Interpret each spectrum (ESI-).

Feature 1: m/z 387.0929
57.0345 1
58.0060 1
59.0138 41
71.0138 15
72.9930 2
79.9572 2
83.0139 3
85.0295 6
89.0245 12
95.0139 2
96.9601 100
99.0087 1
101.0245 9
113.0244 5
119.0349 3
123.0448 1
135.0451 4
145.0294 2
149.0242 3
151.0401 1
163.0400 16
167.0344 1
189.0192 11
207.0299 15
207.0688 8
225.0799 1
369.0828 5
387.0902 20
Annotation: Losses from the precursor: C6H12O6 to 207.0299. By mass alone: 101.0245 C4H5O3-, 89.0245 C3H5O3-, 85.0295 C4H5O2-, 71.0138 C3H3O2-, 59.0138 C2H3O2-. Formula candidates: C17H23O6S2- (100% of fragment height).

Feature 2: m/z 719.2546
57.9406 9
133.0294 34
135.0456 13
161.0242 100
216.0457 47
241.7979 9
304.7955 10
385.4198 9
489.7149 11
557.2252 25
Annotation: Tentative composition C35H43O16-.
Peaks:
- 133.0294 C8H5O2-
- 135.0456 C8H7O2-
- 161.0242 C9H5O3-

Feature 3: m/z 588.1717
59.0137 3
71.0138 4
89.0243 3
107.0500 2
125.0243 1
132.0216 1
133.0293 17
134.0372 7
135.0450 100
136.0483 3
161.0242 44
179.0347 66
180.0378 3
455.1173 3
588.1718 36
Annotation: Likely formula C28H31NO13 ([M-H]-, ion C28H30NO13-).
Peaks:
- 133.0293 C8H5O2-
- 135.0450 C8H7O2-
- 161.0242 C9H5O3-
- 179.0347 C9H7O4-
- 588.1718 C28H30NO13- (precursor)

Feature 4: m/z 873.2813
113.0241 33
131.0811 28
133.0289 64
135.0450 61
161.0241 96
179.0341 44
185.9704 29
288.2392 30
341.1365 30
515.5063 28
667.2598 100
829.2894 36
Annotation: Tentative composition C42H49O20-.
Peaks:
- 113.0241 C5H5O3-
- 133.0289 C8H5O2-
- 135.0450 C8H7O2-
- 161.0241 C9H5O3-
- 179.0341 C9H7O4-
- 667.2598 C32H43O15-
- 829.2894 C41H49O18- loss of CO2

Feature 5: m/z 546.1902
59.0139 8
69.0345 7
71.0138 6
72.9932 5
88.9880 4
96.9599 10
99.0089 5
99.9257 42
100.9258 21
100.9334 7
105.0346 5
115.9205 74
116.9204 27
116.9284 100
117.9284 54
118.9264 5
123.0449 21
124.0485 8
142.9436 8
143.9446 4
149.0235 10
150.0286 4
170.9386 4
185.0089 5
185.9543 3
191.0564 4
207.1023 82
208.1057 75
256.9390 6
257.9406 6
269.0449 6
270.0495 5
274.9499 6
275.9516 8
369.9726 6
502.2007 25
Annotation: Losses from the precursor: CO2 to 502.2007. By mass alone: 123.0449 C7H7O2-, 71.0138 C3H3O2-, 69.0345 C4H5O-, 59.0139 C2H3O2-.

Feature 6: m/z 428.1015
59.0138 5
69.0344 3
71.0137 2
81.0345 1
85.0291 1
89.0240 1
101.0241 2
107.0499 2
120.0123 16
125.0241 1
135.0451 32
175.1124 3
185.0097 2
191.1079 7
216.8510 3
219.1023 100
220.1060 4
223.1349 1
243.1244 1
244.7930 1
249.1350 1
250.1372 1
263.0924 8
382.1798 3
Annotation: Formula candidates: C18H22NO9S- (83% of fragment height). Top candidate: [M-H]- of C18H23NO9S. If C18H22NO9S-: fragment formulas: 263.0924 C14H15O5-, 219.1023 C13H15O3-, 191.1079 C12H15O2-, 135.0451 C8H7O2-, 120.0123 C3H6NO2S-, 59.0138 C2H3O2-.

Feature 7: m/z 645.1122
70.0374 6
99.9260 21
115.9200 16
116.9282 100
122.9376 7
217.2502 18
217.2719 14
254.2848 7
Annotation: Likely inorganic or metal-containing ion.

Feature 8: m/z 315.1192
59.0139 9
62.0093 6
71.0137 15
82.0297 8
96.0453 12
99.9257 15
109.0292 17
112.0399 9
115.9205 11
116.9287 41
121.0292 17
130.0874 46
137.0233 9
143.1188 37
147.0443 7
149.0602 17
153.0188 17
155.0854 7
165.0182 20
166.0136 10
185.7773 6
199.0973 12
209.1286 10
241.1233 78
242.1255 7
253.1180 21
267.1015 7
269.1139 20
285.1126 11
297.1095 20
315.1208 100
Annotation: Losses from the precursor: H2O to 297.1095, CH2O2 to 269.1139, C8H13NO5 to 112.0399. By mass alone: 153.0188 C7H5O4-, 143.1188 C7H15N2O-, 130.0874 C6H12NO2-, 112.0399 C5H6NO2-, 109.0292 C6H5O2-, 96.0453 C5H6NO-, 82.0297 C4H4NO-, 71.0137 C3H3O2-, 59.0139 C2H3O2-.

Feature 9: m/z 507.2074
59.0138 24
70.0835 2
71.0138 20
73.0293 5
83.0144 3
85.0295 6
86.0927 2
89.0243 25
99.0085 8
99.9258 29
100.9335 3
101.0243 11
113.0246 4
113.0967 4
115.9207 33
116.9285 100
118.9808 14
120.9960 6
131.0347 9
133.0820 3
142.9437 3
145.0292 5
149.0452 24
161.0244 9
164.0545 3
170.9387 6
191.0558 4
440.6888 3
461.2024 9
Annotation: Tentative composition C22H35O13-. Much of the strong signal is not assigned to this ion.

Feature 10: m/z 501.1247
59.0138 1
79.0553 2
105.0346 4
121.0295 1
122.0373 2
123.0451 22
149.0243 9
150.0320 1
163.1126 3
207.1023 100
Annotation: Formula candidates: C21H25O14- (100% of fragment height). Top candidate: [M-H]- of C21H26O14. If C21H25O14-: peaks explained: 207.1023 C12H15O3-, 149.0243 C8H5O3-, 123.0451 C7H7O2-, 105.0346 C7H5O-.

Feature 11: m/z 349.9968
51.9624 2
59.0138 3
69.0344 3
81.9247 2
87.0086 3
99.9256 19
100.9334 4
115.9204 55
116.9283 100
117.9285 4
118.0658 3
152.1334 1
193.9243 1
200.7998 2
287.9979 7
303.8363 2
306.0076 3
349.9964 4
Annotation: Likely inorganic or metal-containing ion.

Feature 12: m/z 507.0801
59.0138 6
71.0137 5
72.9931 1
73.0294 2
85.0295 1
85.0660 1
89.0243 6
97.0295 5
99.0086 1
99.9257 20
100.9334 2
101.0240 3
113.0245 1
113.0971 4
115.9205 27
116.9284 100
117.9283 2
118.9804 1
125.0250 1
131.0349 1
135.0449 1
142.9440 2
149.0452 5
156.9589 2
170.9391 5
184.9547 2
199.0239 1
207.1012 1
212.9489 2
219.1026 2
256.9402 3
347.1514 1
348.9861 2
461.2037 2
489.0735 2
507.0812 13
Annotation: By mass alone: 89.0243 C3H5O3-, 71.0137 C3H3O2-, 59.0138 C2H3O2-.

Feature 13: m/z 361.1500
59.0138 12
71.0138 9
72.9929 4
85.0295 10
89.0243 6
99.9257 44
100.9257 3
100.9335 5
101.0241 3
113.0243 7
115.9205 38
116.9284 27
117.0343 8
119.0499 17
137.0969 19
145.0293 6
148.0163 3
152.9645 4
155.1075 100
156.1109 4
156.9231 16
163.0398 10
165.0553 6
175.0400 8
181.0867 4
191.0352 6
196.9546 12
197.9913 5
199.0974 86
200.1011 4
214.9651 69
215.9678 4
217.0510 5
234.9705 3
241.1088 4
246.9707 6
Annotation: Likely formula C16H26O9 ([M-H]-, ion C16H25O9-).
Peaks:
- 59.0138 C2H3O2-
- 71.0138 C3H3O2-
- 85.0295 C4H5O2-
- 89.0243 C3H5O3-
- 113.0243 C5H5O3-
- 117.0343 C8H5O-
- 119.0499 C8H7O-
- 137.0969 C9H13O-
- 145.0293 C9H5O2-
- 155.1075 C9H15O2-
- 163.0398 C9H7O3- loss of C7H18O6
- 165.0553 C9H9O3- loss of C7H16O6
- 175.0400 C10H7O3- loss of C6H18O6
- 191.0352 C10H7O4- loss of C6H18O5
- 199.0974 C10H15O4- loss of C6H10O5

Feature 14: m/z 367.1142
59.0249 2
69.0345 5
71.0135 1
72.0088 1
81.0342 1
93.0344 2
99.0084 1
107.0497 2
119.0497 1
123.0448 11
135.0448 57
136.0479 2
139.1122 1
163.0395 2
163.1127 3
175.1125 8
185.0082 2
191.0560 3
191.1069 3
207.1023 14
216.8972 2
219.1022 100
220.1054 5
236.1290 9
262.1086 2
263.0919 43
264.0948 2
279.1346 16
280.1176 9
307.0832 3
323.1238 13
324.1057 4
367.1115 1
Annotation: Losses from the precursor: CO2 to 323.1238. Formula candidates: C16H19N2O8- (85% of fragment height). Top candidate: [M-H]- of C16H20N2O8. If C16H19N2O8-: main product ions: 323.1238 C15H19N2O6-, 280.1176 C14H18NO5-, 279.1346 C14H19N2O4-, 263.0919 C14H15O5-, 236.1290 C13H18NO3-, 219.1022 C13H15O3-, 207.1023 C12H15O3-, 175.1125 C12H15O-, 135.0448 C8H7O2-, 123.0448 C7H7O2-, 69.0345 C4H5O-.

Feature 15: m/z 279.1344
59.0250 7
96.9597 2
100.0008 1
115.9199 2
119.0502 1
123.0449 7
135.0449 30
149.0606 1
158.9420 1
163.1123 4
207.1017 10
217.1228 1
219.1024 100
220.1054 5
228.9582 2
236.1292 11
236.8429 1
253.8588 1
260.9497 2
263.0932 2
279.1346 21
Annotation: Losses from the precursor: HNCO to 236.1292. Formula candidates: C14H19N2O4- (71% of fragment height). Top candidate: [M-H]- of C14H20N2O4. If C14H19N2O4-: peaks explained: 236.1292 C13H18NO3-, 219.1024 C13H15O3-, 207.1017 C12H15O3-, 163.1123 C11H15O-, 135.0449 C8H7O2-, 123.0449 C7H7O2-.

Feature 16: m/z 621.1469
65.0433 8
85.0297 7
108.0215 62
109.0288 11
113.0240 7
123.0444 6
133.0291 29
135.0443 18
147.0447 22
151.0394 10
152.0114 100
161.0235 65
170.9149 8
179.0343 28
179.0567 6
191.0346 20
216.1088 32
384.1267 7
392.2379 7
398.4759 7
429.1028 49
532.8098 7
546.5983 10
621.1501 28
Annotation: By mass alone: 151.0394 C8H7O3-, 113.0240 C5H5O3-, 85.0297 C4H5O2-.
